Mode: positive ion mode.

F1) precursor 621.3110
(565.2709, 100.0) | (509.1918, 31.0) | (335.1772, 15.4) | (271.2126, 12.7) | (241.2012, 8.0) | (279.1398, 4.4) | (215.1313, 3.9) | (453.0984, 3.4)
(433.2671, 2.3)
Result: The ion is C33H51O7P2+. This scan alone may not settle the call. Much of the strong signal is not assigned to this ion. It comes off at 754 s.

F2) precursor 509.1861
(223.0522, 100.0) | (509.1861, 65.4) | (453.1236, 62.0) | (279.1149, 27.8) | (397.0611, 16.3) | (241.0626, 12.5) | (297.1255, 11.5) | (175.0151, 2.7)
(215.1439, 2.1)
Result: Likely metal adduct ion. Estimated probability 0.66. It comes off at 748 s.

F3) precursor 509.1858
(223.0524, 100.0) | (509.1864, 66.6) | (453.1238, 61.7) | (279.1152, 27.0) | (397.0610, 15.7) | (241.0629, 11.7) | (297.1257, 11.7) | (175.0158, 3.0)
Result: Likely metal adduct ion. Estimated probability 0.66. It comes off at 738 s.

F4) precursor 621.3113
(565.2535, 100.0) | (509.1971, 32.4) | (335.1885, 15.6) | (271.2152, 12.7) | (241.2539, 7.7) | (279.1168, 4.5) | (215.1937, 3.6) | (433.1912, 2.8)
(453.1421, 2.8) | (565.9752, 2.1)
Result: The ion is C33H51O7P2+. This scan alone may not settle the call. Much of the strong signal is not assigned to this ion. It comes off at 734 s.

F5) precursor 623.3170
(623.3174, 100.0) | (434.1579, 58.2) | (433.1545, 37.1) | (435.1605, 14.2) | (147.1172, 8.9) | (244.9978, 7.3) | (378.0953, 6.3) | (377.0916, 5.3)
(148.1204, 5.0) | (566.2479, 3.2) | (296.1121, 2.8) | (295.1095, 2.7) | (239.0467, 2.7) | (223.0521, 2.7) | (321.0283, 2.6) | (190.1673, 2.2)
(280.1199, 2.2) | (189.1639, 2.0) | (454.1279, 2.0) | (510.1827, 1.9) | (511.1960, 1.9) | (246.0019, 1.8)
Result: Tentative composition C33H51O7P2+. The selected precursor is its M+2 isotope peak. It comes off at 747 s.

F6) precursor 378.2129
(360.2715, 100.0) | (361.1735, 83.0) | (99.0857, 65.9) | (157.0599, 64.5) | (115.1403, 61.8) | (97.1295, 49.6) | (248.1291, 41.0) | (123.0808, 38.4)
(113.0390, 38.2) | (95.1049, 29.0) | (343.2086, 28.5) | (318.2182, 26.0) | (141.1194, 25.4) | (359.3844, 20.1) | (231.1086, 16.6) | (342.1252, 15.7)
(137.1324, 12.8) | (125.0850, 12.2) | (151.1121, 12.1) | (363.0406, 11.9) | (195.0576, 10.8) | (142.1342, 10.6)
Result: By mass alone: 151.1121 C10H15O+, 137.1324 C10H17+, 123.0808 C8H11O+, 113.0390 C9H5+. It comes off at 722 s.

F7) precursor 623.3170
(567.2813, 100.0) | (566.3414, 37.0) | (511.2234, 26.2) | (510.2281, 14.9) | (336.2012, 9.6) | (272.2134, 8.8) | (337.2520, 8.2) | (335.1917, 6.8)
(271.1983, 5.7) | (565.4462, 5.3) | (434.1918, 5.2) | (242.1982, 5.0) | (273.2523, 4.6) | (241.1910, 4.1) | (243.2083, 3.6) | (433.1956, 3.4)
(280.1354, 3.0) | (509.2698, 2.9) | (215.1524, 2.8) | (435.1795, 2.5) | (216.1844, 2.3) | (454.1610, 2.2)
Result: Tentative composition C33H51O7P2+. The selected precursor is its M+2 isotope peak. Estimated probability 0.74. It comes off at 748 s.

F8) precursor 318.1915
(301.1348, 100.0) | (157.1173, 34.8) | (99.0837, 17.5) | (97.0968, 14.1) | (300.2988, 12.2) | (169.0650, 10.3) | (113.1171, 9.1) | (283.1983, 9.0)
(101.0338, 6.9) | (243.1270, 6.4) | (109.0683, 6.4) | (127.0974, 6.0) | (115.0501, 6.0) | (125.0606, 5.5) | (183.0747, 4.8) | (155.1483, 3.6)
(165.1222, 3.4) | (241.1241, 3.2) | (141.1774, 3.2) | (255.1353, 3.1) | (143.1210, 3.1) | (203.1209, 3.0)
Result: The ion is C15H28NO6+. This scan alone may not settle the call. Much of the strong signal is not assigned to this ion. It comes off at 752 s.

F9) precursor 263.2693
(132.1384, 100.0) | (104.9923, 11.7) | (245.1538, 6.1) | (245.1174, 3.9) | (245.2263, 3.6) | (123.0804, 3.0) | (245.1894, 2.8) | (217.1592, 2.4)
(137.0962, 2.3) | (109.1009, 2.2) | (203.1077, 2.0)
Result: Tentative composition C14H35N2O2+. Estimated probability 0.74. It comes off at 729 s.
Annotated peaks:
- 132.1384 C7H18NO+

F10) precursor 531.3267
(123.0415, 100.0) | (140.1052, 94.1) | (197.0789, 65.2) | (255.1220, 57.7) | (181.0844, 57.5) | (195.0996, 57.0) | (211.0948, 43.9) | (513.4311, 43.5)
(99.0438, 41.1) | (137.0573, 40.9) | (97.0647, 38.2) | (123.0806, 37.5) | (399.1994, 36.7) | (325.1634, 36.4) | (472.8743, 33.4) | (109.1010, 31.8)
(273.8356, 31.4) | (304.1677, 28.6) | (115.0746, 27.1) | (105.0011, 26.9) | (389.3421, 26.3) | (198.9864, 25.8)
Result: By mass alone: 123.0806 C8H11O+, 109.1010 C8H13+, 97.0647 C6H9O+. It comes off at 718 s.

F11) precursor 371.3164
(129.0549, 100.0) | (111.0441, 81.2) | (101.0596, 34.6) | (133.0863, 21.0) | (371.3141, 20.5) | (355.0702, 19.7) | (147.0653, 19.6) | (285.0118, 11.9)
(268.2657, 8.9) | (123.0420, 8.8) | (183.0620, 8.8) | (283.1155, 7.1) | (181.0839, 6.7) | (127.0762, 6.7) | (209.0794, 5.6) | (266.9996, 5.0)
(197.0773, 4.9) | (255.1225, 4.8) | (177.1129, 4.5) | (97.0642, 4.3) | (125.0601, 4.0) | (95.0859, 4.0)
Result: Tentatively Di(2-ethylhexyl) adipate, CCCCC(CC)COC(=O)CCCCC(=O)OCC(CC)CCCC (C22H42O4, [M+H]+). Class: Fatty Acyls. Estimated probability 0.65. It comes off at 727 s.
Annotated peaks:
- 97.0642 C6H9O+
- 101.0596 C5H9O2+
- 111.0441 C6H7O2+
- 127.0762 C7H11O2+
- 129.0549 C6H9O3+
- 147.0653 C6H11O4+
- 371.3141 C22H43O4+ precursor
Chance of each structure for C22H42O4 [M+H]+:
- Di(2-ethylhexyl) adipate, CCCCC(CC)COC(=O)CCCCC(=O)OCC(CC)CCCC (65%)
- Dioctyl adipate, CCCCCCCCOC(=O)CCCCC(=O)OCCCCCCCC (11%)
- other (24%)

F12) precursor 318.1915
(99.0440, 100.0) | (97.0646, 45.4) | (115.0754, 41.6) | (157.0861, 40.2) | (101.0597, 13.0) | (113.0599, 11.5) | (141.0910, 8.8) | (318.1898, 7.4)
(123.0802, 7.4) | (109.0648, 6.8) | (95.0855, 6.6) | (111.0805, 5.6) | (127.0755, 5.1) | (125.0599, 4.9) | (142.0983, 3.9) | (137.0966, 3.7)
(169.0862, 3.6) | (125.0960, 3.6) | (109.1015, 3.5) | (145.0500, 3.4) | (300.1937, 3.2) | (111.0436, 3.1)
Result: Likely formula C15H24O6 ([M+NH4]+, ion C15H28NO6+). Estimated probability 0.88. It comes off at 751 s.
Annotated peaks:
- 95.0855 C7H11+
- 97.0646 C6H9O+
- 99.0440 C5H7O2+
- 101.0597 C5H9O2+
- 109.0648 C7H9O+
- 111.0805 C7H11O+
- 113.0599 C6H9O2+
- 115.0754 C6H11O2+
- 123.0802 C8H11O+
- 125.0599 C7H9O2+
- 127.0755 C7H11O2+
- 141.0910 C8H13O2+
- 157.0861 C8H13O3+
- 318.1898 C15H28NO6+ precursor
Chance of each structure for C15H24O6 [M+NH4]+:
- CC=COC1C(C2COC(C)(C)O2)OC2OC(C)(C)OC21 (11%)
- other (89%)

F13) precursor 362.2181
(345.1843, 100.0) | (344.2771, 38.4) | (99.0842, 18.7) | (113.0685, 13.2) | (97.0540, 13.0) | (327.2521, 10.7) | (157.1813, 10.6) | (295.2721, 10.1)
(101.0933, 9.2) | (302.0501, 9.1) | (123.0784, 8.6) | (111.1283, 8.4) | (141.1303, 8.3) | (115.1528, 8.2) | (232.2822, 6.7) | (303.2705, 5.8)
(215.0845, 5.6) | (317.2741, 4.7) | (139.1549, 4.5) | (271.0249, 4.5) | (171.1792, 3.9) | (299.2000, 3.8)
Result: Tentative composition C17H32NO7+. This scan alone may not settle the call. It comes off at 750 s.

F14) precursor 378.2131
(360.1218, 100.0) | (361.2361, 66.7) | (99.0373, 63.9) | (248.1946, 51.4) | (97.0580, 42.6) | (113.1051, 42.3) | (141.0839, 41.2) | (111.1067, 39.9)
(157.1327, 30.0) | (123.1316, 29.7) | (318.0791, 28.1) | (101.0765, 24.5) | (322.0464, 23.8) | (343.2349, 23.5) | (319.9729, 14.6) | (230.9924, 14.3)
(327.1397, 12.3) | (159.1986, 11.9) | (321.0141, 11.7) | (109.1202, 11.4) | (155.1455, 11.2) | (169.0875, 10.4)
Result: Tentative composition C17H32NO8+. This scan alone may not settle the call. It comes off at 736 s.

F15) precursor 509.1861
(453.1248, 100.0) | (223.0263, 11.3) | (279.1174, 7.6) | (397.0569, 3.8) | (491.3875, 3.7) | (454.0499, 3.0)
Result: Precursor loses C4H8 to 453.1248. Formula candidates: C34H25N2O3+, score 0.21. It comes off at 748 s.

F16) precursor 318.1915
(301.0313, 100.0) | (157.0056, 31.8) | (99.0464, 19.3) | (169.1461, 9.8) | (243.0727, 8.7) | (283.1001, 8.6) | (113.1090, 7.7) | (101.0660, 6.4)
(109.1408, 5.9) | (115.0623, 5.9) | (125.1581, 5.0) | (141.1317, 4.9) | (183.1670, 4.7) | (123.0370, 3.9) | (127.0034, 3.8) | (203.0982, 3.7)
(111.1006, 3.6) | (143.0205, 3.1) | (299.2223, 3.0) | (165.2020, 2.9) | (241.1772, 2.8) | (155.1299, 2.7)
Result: The ion is C15H28NO6+. This scan alone may not settle the call. Much of the strong signal is not assigned to this ion. It comes off at 726 s.

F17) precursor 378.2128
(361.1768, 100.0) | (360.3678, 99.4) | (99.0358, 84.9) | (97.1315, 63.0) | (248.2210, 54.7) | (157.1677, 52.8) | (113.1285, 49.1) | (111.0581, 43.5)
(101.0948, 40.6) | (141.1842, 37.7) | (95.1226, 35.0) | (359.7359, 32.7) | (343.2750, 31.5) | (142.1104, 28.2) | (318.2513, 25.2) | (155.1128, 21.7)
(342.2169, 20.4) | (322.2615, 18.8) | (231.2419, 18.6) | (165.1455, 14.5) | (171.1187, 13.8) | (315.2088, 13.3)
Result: Tentative composition C17H32NO8+. This scan alone may not settle the call. It comes off at 746 s.

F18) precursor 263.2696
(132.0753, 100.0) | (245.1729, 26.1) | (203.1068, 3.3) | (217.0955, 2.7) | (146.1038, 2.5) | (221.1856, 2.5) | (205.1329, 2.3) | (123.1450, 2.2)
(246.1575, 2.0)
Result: Tentative composition C14H35N2O2+. This scan alone may not settle the call. Much of the strong signal is not assigned to this ion. It comes off at 715 s.

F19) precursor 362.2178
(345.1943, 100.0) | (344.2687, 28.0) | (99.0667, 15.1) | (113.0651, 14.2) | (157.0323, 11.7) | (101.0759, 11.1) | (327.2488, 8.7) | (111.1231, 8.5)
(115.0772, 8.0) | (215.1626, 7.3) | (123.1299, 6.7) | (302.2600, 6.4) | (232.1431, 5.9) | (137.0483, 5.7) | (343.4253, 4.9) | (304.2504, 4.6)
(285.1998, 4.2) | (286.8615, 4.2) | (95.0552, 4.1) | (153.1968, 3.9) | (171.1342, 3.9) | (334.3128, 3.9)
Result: The ion is C17H32NO7+. This scan alone may not settle the call. It comes off at 717 s.

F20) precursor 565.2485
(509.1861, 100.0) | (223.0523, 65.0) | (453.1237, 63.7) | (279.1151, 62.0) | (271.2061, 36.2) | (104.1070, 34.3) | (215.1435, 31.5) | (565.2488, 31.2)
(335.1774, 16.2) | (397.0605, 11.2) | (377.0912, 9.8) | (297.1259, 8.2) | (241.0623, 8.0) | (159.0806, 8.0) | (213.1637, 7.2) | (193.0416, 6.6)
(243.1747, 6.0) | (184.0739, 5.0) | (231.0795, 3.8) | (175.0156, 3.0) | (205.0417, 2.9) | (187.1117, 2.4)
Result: Tentative composition C29H43O7P2+. Estimated probability 0.58. It comes off at 746 s.
Annotated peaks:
- 159.0806 C11H11O+
- 213.1637 C16H21+
- 215.1435 C15H19O+
- 223.0523 C11H12O3P+
- 241.0623 C11H14O4P+
- 243.1747 C17H23O+
- 271.2061 C19H27O+
- 279.1151 C15H20O3P+
- 297.1259 C15H22O4P+
- 335.1774 C19H28O3P+
- 377.0912 C15H23O7P2+
- 397.0605 C17H19O7P2+
- 453.1237 C21H27O7P2+
- 509.1861 C25H35O7P2+
- 565.2488 C29H43O7P2+ precursor

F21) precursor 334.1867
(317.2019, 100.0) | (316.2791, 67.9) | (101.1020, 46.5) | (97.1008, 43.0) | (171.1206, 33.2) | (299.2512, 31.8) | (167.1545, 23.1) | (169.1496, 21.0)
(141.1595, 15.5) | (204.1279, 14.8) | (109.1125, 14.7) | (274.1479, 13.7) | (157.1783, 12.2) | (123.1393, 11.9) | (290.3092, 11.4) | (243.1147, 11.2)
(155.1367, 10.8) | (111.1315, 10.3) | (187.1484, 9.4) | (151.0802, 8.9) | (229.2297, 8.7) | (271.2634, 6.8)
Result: Tentative composition C15H28NO7+. This scan alone may not settle the call. It comes off at 750 s.

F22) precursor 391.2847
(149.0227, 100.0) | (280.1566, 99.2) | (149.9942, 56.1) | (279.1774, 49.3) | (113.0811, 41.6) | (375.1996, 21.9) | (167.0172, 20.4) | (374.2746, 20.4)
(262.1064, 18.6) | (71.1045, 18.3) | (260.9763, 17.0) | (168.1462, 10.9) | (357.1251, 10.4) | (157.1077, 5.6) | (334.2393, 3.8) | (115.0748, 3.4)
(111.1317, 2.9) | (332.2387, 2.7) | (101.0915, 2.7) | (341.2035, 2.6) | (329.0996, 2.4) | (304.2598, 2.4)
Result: Tentative composition C24H39O4+. Much of the strong signal is not assigned to this ion. It comes off at 722 s.

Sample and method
Source: Homo sapiens
Acquired on: LTQ Velos ETD
Material: blood plasma
Method: LC-MS/MS lipidomics positive mode
Clinical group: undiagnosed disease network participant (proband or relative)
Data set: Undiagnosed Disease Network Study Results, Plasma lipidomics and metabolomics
